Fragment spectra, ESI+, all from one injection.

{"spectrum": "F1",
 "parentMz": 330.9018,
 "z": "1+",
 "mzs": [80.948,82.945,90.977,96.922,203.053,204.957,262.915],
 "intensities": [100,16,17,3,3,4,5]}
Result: Reads as inorganic or metal-containing ion. Retention time: 0.6 min.

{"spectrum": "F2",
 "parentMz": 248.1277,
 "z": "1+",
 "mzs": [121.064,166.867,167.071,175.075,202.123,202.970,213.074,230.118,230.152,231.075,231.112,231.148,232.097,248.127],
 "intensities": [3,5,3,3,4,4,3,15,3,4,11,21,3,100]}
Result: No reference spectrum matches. No confident formula. Small ions: 167.071 C9H11O3+. Retention time: 0.7 min.

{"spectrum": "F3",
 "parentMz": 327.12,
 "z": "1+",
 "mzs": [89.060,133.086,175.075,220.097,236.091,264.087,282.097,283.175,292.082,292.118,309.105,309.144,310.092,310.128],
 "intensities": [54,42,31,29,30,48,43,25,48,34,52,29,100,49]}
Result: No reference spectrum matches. No confident formula. Small ions: 89.060 C4H9O2+. Possible markers: 89.060 (polyethylene glycol unit). Retention time: 0.7 min.

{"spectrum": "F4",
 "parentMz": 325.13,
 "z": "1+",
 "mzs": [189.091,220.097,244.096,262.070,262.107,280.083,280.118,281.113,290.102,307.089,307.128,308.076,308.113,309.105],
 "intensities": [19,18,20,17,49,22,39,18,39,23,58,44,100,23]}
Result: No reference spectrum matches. No confident formula. Retention time: 0.7 min.

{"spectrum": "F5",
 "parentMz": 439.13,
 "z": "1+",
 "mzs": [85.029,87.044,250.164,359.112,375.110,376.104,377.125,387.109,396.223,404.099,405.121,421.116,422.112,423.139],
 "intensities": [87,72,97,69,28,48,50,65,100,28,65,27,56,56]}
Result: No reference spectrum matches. No confident formula. Small ions: 87.044 C4H7O2+, 85.029 C4H5O2+. Retention time: 0.7 min.

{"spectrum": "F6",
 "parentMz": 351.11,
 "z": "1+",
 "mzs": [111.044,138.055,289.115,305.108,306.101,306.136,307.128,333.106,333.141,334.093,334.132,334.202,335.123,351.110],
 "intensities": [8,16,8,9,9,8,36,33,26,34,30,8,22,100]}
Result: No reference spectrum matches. No confident formula. Small ions: 138.055 C7H8NO2+, 111.044 C6H7O2+. Retention time: 0.7 min.

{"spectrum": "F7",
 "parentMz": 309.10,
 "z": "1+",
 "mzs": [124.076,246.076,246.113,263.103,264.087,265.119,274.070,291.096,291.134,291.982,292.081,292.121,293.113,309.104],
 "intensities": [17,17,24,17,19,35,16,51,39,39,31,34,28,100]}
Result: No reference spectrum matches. No confident formula. Small ions: 124.076 C7H10NO+. Retention time: 0.7 min.

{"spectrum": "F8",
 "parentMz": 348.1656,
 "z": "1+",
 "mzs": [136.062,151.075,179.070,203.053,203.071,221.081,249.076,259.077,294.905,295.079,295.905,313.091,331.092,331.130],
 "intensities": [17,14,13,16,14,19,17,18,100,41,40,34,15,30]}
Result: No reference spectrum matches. No confident formula. Retention time: 0.8 min.

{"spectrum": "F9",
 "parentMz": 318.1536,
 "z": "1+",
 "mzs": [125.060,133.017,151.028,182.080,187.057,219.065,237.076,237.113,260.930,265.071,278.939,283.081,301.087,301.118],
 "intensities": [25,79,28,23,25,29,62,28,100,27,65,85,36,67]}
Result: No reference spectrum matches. No confident formula. Small ions: 125.060 C7H9O2+. Retention time: 0.8 min.

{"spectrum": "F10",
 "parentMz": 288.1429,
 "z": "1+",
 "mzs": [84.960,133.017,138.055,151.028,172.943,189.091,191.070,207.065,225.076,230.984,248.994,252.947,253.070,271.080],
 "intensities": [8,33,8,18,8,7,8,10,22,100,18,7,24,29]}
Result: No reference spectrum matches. No confident formula. Small ions: 138.055 C7H8NO2+. Retention time: 0.8 min.

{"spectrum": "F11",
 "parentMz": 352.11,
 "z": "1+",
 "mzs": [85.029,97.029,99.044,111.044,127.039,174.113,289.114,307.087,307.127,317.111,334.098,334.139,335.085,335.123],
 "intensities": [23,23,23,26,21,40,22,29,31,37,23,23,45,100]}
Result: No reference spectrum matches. No confident formula. Small ions: 174.113 C8H16NO3+, 127.039 C6H7O3+, 111.044 C6H7O2+, 99.044 C5H7O2+, 97.029 C5H5O2+, 85.029 C4H5O2+. Retention time: 1.0 min.

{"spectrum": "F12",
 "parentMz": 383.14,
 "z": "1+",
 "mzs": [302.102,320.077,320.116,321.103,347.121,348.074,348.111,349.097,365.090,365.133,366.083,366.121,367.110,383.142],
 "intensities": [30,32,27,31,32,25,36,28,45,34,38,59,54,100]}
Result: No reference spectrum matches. No confident formula. Retention time: 1.1 min.

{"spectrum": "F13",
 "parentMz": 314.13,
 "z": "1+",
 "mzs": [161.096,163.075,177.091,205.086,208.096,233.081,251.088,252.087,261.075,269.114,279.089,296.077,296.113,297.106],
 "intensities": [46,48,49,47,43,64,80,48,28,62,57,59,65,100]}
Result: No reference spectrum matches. No confident formula. Retention time: 1.1 min.

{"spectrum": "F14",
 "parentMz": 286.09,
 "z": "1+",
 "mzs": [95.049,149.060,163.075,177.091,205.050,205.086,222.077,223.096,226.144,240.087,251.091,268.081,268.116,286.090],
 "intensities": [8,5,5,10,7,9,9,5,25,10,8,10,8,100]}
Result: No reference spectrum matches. No confident formula. Retention time: 1.3 min.

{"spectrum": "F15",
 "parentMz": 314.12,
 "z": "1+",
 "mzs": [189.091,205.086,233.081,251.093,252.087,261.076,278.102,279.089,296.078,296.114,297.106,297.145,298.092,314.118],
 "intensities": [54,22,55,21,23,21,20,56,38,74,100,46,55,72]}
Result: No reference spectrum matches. No confident formula. Retention time: 1.3 min.

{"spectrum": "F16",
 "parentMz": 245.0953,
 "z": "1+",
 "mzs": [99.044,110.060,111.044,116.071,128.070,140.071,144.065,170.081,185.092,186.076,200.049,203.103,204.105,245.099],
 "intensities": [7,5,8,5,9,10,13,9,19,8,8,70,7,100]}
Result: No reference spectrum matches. No confident formula. Small ions: 170.081 C8H12NO3+, 144.065 C6H10NO3+, 140.071 C7H10NO2+, 116.071 C5H10NO2+, 111.044 C6H7O2+, 110.060 C6H8NO+. Retention time: 1.5 min.

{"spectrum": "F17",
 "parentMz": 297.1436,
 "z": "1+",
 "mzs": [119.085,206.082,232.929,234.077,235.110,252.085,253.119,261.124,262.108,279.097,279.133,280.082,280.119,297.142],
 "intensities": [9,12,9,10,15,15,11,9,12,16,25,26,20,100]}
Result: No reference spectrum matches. No confident formula. Small ions: 119.085 C9H11+. Retention time: 1.5 min.

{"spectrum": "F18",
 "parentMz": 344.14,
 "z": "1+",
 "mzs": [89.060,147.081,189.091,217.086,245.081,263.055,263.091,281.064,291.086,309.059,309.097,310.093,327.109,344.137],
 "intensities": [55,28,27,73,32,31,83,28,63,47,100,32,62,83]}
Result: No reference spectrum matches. No confident formula. Small ions: 89.060 C4H9O2+. Possible markers: 89.060 (polyethylene glycol unit). Retention time: 1.8 min.

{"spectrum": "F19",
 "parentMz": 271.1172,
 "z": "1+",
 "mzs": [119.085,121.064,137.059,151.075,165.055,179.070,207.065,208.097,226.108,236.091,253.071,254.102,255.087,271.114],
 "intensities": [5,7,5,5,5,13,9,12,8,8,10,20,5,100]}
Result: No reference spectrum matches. No confident formula. Small ions: 119.085 C9H11+. Retention time: 1.8 min.

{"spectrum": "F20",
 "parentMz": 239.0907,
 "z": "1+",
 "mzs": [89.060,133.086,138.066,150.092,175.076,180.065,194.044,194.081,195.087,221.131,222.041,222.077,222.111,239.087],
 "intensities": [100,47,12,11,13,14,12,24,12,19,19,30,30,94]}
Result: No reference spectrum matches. No confident formula. Small ions: 133.086 C6H13O3+, 89.060 C4H9O2+. Possible markers: 133.086 (polyethylene glycol unit), 89.060 (polyethylene glycol unit). Retention time: 2.0 min.

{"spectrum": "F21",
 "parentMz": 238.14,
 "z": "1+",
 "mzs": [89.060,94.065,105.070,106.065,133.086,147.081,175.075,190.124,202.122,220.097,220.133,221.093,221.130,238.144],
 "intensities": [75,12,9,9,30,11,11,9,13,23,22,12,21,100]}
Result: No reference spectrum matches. No confident formula. Small ions: 89.060 C4H9O2+. Possible markers: 89.060 (polyethylene glycol unit). Retention time: 2.2 min.

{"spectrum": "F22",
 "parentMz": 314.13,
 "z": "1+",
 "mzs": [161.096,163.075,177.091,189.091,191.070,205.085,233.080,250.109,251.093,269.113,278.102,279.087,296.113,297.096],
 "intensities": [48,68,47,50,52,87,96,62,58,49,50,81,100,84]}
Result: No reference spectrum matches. No confident formula. Retention time: 2.2 min.

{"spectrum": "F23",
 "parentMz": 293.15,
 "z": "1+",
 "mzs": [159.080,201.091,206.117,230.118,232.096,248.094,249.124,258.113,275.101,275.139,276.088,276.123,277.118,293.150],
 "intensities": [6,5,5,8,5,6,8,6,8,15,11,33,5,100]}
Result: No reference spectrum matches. No confident formula. Retention time: 2.2 min.

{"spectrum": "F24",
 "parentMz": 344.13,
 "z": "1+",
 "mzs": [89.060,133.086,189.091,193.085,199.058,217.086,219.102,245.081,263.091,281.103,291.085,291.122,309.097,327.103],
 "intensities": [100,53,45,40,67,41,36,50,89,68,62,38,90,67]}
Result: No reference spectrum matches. No confident formula. Small ions: 133.086 C6H13O3+, 89.060 C4H9O2+. Possible markers: 133.086 (polyethylene glycol unit), 89.060 (polyethylene glycol unit). Retention time: 2.3 min.

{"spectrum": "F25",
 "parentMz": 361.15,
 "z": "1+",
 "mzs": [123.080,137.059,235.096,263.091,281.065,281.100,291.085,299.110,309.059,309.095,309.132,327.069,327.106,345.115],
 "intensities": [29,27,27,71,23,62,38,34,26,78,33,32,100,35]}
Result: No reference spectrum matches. No confident formula. Small ions: 123.080 C8H11O+. Retention time: 2.4 min.

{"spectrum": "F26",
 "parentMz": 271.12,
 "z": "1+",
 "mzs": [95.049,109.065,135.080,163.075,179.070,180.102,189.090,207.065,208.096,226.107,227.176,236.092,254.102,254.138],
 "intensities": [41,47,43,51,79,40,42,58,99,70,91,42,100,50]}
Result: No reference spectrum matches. No confident formula. Small ions: 135.080 C9H11O+, 95.049 C6H7O+. Retention time: 2.4 min.

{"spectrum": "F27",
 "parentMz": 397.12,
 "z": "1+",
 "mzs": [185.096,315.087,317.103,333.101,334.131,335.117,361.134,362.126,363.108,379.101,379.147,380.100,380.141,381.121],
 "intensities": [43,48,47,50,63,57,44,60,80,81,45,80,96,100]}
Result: Reads as metal adduct ion. Retention time: 2.4 min.

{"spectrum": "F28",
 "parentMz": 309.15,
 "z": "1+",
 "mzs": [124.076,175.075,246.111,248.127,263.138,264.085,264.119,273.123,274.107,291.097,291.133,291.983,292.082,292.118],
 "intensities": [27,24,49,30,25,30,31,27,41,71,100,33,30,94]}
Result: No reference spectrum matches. No confident formula. Retention time: 2.5 min.

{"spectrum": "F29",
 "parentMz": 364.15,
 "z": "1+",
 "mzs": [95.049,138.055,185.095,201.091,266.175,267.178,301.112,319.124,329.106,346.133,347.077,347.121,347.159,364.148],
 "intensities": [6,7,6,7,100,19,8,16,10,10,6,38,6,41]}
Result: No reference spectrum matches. No confident formula. Retention time: 2.5 min.

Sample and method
Source given for the study: environmental samples
MS platform: Q Exactive
Preparation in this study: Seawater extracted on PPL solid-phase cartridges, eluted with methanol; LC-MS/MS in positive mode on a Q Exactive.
Material: seawater dissolved organic matter
Extract: PPL solid-phase extraction
Method: positive mode
Study: Marine DOM Hawaii K-Bay Survey
